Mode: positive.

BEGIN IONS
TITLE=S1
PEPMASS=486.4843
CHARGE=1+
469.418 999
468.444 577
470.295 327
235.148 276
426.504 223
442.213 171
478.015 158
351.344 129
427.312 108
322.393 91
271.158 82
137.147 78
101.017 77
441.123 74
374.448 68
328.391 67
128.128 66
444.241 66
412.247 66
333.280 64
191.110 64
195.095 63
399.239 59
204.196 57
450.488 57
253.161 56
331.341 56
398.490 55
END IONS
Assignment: Ion formula probably C30H64NO3+. This scan alone may not settle the call. RT 61.4 min.

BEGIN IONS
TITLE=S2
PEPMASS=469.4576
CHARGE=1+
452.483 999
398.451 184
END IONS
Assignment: Ion formula probably C30H61O3+. This scan alone may not settle the call. Some main peaks are unassigned, so the spectrum may be mixed. RT 61.4 min.

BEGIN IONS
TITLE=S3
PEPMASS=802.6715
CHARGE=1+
640.656 999 C41H86NO3+
759.569 386
183.975 187
661.627 76
END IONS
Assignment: A weak lead: HexCer 40:0;O3, C46H91NO9, [M+H]+. This scan alone may not settle the call. RT 61.5 min.

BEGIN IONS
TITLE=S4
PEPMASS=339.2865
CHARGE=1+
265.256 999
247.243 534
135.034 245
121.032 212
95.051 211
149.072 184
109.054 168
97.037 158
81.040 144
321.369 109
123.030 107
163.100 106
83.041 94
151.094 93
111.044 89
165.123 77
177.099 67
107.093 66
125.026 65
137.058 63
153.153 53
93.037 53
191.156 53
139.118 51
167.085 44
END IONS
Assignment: Composition C21H39O3+; not identified further. This scan alone may not settle the call. Some main peaks are unassigned, so the spectrum may be mixed. RT 61.5 min.

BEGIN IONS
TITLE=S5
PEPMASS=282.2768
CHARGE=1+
282.278 999 precursor
247.241 334 C18H31+ loss of H2O + NH3
265.252 301 C18H33O+ loss of NH3
97.101 122 C7H13+
135.116 108 C10H15+
149.132 102 C11H17+
114.091 96 C6H12NO+
111.116 90 C8H15+
128.107 80 C7H14NO+
95.085 74 C7H11+
109.101 74 C8H13+
163.148 67
121.101 65 C9H13+
100.075 57 C5H10NO+
142.122 56 C8H16NO+
177.163 47
139.111 46 C9H15O+
125.096 46 C8H13O+
156.138 46 C9H18NO+
111.080 42 C7H11O+
123.116 41 C9H15+
170.153 41 C10H20NO+
191.179 37
184.169 37 C11H22NO+ loss of C7H14
153.127 36 C10H17O+
198.185 35 C12H24NO+ loss of C6H12
97.064 34 C6H9O+
226.216 32 C14H28NO+ loss of C4H8
END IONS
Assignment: A weak lead: FA 18:1 amide, C18H35NO, [M+H]+. RT 61.5 min.

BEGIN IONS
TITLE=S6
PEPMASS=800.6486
183.991 999 C7H5O4P+•
659.698 483
800.660 201
740.669 109
END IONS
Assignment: Ion formula probably C46H91NO7P+. Likely class: Glycerophospholipids. This scan alone may not settle the call. RT 61.5 min.

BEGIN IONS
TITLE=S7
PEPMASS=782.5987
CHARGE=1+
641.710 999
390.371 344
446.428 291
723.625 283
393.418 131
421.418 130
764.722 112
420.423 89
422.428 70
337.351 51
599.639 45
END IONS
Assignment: Composition C45H85NO7P+; not identified further. This scan alone may not settle the call. Some main peaks are unassigned, so the spectrum may be mixed. RT 61.6 min.

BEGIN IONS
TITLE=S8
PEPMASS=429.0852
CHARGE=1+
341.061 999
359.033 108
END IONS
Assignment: Likely siloxane background ion. This scan alone may not settle the call. RT 61.6 min.

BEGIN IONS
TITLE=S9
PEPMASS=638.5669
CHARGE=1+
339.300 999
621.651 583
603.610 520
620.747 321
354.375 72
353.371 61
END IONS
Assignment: Composition C39H76NO5+; not identified further. This scan alone may not settle the call. Some main peaks are unassigned, so the spectrum may be mixed. RT 61.6 min.

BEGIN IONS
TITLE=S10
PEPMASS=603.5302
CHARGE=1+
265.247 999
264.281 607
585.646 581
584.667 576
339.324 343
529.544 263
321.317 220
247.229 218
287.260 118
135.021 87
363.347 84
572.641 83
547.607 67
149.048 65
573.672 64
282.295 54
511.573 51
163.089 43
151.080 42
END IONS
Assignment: Ion formula probably C39H71O4+. RT 61.7 min.

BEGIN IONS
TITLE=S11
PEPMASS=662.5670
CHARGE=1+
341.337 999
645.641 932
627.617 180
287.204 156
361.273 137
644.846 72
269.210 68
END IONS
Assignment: Ion formula probably C41H76NO5+. This scan alone may not settle the call. Some main peaks are unassigned, so the spectrum may be mixed. RT 61.8 min.

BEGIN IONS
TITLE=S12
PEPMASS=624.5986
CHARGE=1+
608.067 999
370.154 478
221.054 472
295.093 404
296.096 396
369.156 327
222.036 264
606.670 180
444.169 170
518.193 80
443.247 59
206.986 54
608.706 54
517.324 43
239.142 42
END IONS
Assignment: Likely siloxane background ion. This scan alone may not settle the call. RT 61.9 min.

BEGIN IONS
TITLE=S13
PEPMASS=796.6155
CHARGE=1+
737.543 999 C41H79NaO7P+ loss of C3H9N
146.981 536 C2H5NaO4P+
591.569 472 C39H75O3+
184.073 460
613.551 248
738.546 179
796.615 111 precursor
164.008 97 C2H8NNaO4P+
655.560 93
633.579 82
592.573 79
264.268 73 C18H34N+
120.966 52
250.252 42 C17H32N+
END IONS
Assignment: Ion formula probably C44H88NNaO7P+. RT 62.1 min.

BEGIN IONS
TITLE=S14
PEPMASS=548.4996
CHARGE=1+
107.049 999 C7H7O+
149.059 734 C9H9O2+
163.111 122 C11H15O+
167.070 121 C9H11O3+
END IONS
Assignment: [M+NH4]+ of C35H62O3; probably Irganox 1076, CCCCCCCCCCCCCCCCCCOC(=O)CCc1cc(C(C)(C)C)c(O)c(C(C)(C)C)c1 or a near isomer. Likely class: Fatty Acyls. RT 62.2 min.
Structure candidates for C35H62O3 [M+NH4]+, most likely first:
Irganox 1076, CCCCCCCCCCCCCCCCCCOC(=O)CCc1cc(C(C)(C)C)c(O)c(C(C)(C)C)c1, p=0.82
none of these, p=0.18

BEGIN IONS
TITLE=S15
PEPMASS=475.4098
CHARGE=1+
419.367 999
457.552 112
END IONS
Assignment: Ion formula probably C31H55O3+. This scan alone may not settle the call. RT 62.3 min.

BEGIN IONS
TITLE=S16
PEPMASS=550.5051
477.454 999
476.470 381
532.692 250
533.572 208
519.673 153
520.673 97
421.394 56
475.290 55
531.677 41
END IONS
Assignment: Ion formula probably C35H66NO3+. What was isolated is the M+2 isotope of that ion. RT 62.4 min.

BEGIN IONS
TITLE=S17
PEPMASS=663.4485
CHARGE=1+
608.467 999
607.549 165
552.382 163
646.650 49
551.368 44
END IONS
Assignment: Composition C42H64O4P+; not identified further. This scan alone may not settle the call. Some main peaks are unassigned, so the spectrum may be mixed. RT 62.5 min.

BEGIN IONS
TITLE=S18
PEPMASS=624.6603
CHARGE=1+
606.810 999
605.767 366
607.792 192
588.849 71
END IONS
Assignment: Likely inorganic or metal-containing ion. RT 62.6 min.

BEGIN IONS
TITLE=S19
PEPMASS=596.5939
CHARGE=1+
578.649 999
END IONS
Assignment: Composition C38H78NO3+; not identified further. This scan alone may not settle the call. Some main peaks are unassigned, so the spectrum may be mixed. RT 62.6 min.

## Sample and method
Species: Homo sapiens
MS platform: LTQ Orbitrap Velos
This injection: treatment: MERS-CoV expressing RFP infection; time: 18 hours; material: Calu-3 2B4 cells; method: lipidomics, positive mode
Title: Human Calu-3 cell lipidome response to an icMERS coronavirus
